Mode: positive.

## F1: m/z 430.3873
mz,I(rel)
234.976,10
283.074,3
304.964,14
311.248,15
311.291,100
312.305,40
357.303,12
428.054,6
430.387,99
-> Ion formula probably C25H52NO4+. This scan alone may not settle the call. Elutes at 6.9 min.
Peak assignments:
- 311.291 C20H39O2+
- 430.387 precursor

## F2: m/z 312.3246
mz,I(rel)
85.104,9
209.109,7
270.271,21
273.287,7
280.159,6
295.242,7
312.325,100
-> The ion is C20H42NO+. This scan alone may not settle the call. Elutes at 8.1 min.

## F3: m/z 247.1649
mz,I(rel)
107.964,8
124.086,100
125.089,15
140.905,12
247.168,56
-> Ion formula probably C12H19N6+. This scan alone may not settle the call. Elutes at 8.2 min.
Peak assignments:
- 124.086 C6H10N3+
- 247.168 precursor

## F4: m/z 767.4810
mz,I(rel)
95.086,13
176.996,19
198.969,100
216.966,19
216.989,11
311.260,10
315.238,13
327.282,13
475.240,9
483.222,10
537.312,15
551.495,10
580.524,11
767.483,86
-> Ion formula probably C40H73NaO10P+. This scan alone may not settle the call. Elutes at 8.2 min.
Peak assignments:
- 95.086 C7H11+
- 311.260 C19H35O3+
- 767.483 precursor

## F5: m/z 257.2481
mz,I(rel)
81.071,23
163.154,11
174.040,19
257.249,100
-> Ion formula probably C16H33O2+. This scan alone may not settle the call. Elutes at 7.6 min.

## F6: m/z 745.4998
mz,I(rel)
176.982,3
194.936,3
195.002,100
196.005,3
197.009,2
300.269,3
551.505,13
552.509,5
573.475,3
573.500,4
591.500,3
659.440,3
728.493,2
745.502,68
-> C38H75NaO10P+; most likely C38H75O10P as [M+Na]+. No structure assigned. Likely class: Glycerophospholipids. Elutes at 7.5 min.
Peak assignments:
- 195.002 C3H9NaO6P+
- 745.502 precursor

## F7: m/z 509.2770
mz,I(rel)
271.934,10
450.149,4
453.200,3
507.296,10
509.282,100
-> Ion formula probably C29H43NaO4P+. This ion alone may not settle the call. Elutes at 6.9 min.

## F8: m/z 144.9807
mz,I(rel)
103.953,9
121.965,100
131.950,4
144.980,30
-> Ion formula probably C2H7ClO3P+. This scan alone may not settle the call. Much of the strong signal is not assigned to this ion. Elutes at 8.2 min.

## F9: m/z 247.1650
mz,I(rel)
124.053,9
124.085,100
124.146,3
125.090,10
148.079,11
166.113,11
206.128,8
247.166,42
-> Ion formula probably C12H19N6+. This scan alone may not settle the call. Much of the strong signal is not assigned to this ion. Elutes at 8.2 min.

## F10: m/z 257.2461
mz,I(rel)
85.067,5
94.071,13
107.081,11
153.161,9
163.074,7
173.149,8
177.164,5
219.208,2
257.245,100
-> The ion is C16H33O2+. This scan alone may not settle the call. Elutes at 7.7 min.

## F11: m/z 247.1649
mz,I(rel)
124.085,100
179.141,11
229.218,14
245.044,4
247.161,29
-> The ion is C12H19N6+. This scan alone may not settle the call. Elutes at 7.0 min.
Peak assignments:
- 124.085 C6H10N3+

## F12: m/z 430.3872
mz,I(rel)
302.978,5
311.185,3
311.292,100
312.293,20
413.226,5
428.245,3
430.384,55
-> Tentatively bis(2-hydroxyethyl)-methyl-(2-octadecanoyloxyethyl)azanium, CCCCCCCCCCCCCCCCCC(=O)OCC[N+](C)(CCO)CCO or a related isomer (C25H52NO4, [M]+). Elutes at 6.9 min.
Peak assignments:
- 311.292 C20H39O2+
- 430.384 precursor
Possible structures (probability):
- 61% bis(2-hydroxyethyl)-methyl-(2-octadecanoyloxyethyl)azanium, CCCCCCCCCCCCCCCCCC(=O)OCC[N+](C)(CCO)CCO as [M]+
- 4% 2-(2-prop-2-enoxyethoxy)ethyl octadecanoate, C=CCOCCOCCOC(=O)CCCCCCCCCCCCCCCCC as [M+NH4]+
- 3% 2-[2-[2-(methylamino)ethoxy]ethoxy]ethyl octadecanoate, CCCCCCCCCCCCCCCCCC(=O)OCCOCCOCCNC as [M+H]+
- 32% something else

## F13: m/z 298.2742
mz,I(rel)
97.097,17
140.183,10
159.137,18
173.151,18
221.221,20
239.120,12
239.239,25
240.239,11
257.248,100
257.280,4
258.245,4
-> The ion is C18H36NO2+. This scan alone may not settle the call. Elutes at 7.7 min.
Peak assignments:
- 159.137 C9H19O2+
- 173.151 C10H21O2+
- 257.248 C16H33O2+ loss of C2H3N

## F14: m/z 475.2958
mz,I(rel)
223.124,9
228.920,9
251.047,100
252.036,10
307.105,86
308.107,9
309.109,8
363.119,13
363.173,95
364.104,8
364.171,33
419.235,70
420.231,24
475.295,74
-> C28H44O4P+; most likely C28H43O4P as [M+H]+. No structure assigned. Elutes at 7.1 min.
Peak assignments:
- 307.105 C16H20O4P+
- 363.173 C20H28O4P+
- 419.235 C24H36O4P+ loss of C4H8
- 475.295 precursor
Possible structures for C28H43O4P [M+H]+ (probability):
- 30% bis(2,4-ditert-butylphenyl) hydrogen phosphate, CC(C)(C)c1ccc(OP(=O)(O)Oc2ccc(C(C)(C)C)cc2C(C)(C)C)c(C(C)(C)C)c1
- 7% bis(2,6-ditert-butylphenyl) hydrogen phosphate, CC(C)(C)c1cccc(C(C)(C)C)c1OP(=O)(O)Oc1c(C(C)(C)C)cccc1C(C)(C)C
- 4% CC(C)(C)CC(C)(C)c1ccc(OP(=O)(O)Oc2ccc(C(C)(C)CC(C)(C)C)cc2)cc1
- 3% bis(3,5-ditert-butylphenyl) hydrogen phosphate, CC(C)(C)c1cc(OP(=O)(O)Oc2cc(C(C)(C)C)cc(C(C)(C)C)c2)cc(C(C)(C)C)c1
- 56% something else

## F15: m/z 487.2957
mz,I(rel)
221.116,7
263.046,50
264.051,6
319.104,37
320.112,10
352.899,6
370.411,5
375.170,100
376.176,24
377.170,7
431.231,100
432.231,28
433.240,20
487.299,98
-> [M+H]+ of C29H43O4P; best candidate, uncertain: CC(C)(C)c1cc2c(c(C(C)(C)C)c1)OP(=O)(O)Oc1c(cc(C(C)(C)C)cc1C(C)(C)C)C2. This scan alone may not settle the call. Elutes at 6.9 min.
Peak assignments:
- 375.170 C21H28O4P+
- 431.231 C25H36O4P+ loss of C4H8
- 487.299 precursor
Possible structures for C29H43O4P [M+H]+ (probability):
- 53% CC(C)(C)c1cc2c(c(C(C)(C)C)c1)OP(=O)(O)Oc1c(cc(C(C)(C)C)cc1C(C)(C)C)C2
- 47% something else

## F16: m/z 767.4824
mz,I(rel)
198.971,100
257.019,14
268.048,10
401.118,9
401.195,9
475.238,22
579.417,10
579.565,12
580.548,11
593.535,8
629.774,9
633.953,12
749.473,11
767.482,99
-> Ion formula probably C40H73NaO10P+. This scan alone may not settle the call. Elutes at 8.1 min.

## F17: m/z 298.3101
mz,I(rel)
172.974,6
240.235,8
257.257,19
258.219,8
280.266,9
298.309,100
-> Ion formula probably C19H40NO+. Elutes at 8.0 min.

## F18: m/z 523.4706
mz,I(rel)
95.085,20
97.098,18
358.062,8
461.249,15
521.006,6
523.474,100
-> Ion formula probably C33H63O4+. Elutes at 7.6 min.

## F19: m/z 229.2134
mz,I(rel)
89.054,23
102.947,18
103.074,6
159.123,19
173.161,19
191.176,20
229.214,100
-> The ion is C14H29O2+. This scan alone may not settle the call. Elutes at 7.0 min.

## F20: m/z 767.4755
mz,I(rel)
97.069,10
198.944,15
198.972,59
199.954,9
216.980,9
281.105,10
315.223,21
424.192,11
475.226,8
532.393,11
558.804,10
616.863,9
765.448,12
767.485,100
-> Ion formula probably C40H73NaO10P+. This scan alone may not settle the call. Elutes at 8.1 min.

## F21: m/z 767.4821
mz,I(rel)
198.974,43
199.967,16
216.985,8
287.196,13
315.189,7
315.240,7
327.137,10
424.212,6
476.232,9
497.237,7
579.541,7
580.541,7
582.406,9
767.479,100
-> Ion formula probably C40H73NaO10P+. This scan alone may not settle the call. Elutes at 8.2 min.
Peak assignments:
- 216.985 C5H7NaO6P+
- 287.196 C17H28NaO2+
- 767.479 precursor

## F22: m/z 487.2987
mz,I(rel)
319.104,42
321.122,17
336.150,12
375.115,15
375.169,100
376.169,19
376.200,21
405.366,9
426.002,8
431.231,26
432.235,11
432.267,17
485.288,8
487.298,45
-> [M+H]+ of C29H43O4P; best candidate, uncertain: CC(C)(C)c1cc2c(c(C(C)(C)C)c1)OP(=O)(O)Oc1c(cc(C(C)(C)C)cc1C(C)(C)C)C2. Likely class: Organic phosphoric acids and derivatives. This scan alone may not settle the call. Elutes at 7.0 min.
Peak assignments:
- 321.122 C17H22O4P+
- 375.169 C21H28O4P+
- 431.231 C25H36O4P+ loss of C4H8
- 487.298 precursor
Possible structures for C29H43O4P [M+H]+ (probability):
- 51% CC(C)(C)c1cc2c(c(C(C)(C)C)c1)OP(=O)(O)Oc1c(cc(C(C)(C)C)cc1C(C)(C)C)C2
- 3% COP1(=O)Oc2c(cc(C(C)(C)C)cc2C(C)(C)C)-c2cc(C(C)(C)C)cc(C(C)(C)C)c2O1
- 3% CC(C)(C)c1cc(C(C)(C)C)c2cc1Cc1cc(c(C(C)(C)C)cc1C(C)(C)C)OP(=O)(O)O2
- 43% something else

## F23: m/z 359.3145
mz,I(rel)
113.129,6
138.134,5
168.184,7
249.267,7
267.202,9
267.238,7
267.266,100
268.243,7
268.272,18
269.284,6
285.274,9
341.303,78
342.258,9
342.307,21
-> Tentatively the lipid MG 18:0 (C21H42O4, [M+H]+). This scan alone may not settle the call. Elutes at 7.9 min.
Peak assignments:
- 267.266 C18H35O+ loss of C3H8O3
- 269.284 C18H37O+ loss of C3H6O3
- 341.303 C21H41O3+ loss of H2O

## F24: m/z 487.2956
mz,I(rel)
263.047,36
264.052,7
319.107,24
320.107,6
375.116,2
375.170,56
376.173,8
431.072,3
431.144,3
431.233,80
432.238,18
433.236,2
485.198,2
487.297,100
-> [M+H]+ of C29H43O4P; best candidate, uncertain: CC(C)(C)c1cc2c(c(C(C)(C)C)c1)OP(=O)(O)Oc1c(cc(C(C)(C)C)cc1C(C)(C)C)C2. Elutes at 6.9 min.
Peak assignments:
- 319.107 C17H20O4P+
- 375.170 C21H28O4P+
- 431.233 C25H36O4P+ loss of C4H8
- 487.297 precursor
Possible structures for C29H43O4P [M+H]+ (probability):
- 56% CC(C)(C)c1cc2c(c(C(C)(C)C)c1)OP(=O)(O)Oc1c(cc(C(C)(C)C)cc1C(C)(C)C)C2
- 3% COP1(=O)Oc2c(cc(C(C)(C)C)cc2C(C)(C)C)-c2cc(C(C)(C)C)cc(C(C)(C)C)c2O1
- 3% CC(C)(C)c1cc(C(C)(C)C)c2cc1Cc1cc(c(C(C)(C)C)cc1C(C)(C)C)OP(=O)(O)O2
- 38% something else

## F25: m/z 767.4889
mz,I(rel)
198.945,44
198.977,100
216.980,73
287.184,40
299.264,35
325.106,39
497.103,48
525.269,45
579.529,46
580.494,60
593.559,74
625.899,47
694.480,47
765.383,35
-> Ion formula probably C40H73NaO10P+. This scan alone may not settle the call. Elutes at 8.0 min.

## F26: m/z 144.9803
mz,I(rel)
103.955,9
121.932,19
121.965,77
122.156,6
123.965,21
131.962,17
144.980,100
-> Likely iron adduct ion: FeC3H7NO2+. This scan alone may not settle the call. Elutes at 7.7 min.

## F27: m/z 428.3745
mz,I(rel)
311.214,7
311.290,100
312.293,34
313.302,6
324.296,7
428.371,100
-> Ion formula probably C25H50NO4+. This scan alone may not settle the call. Elutes at 7.1 min.
Peak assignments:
- 311.290 C20H39O2+
- 428.371 precursor

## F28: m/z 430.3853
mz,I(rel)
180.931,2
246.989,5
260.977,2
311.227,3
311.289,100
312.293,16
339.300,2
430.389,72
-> Ion formula probably C25H52NO4+. This scan alone may not settle the call. Much of the strong signal is not assigned to this ion. Elutes at 6.9 min.

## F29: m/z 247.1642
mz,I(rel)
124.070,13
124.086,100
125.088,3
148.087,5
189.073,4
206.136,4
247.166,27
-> Ion formula probably C12H19N6+. Elutes at 8.2 min.
Peak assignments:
- 124.086 C6H10N3+
- 148.087 C8H10N3+ loss of C4H9N3
- 247.166 precursor

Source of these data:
Sample origin: Staphylococcus aureus
Mass spectrometer: maXis
Extract: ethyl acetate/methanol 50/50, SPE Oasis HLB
Clinical group: atopic dermatitis
Material: bacterial isolate extract
Title: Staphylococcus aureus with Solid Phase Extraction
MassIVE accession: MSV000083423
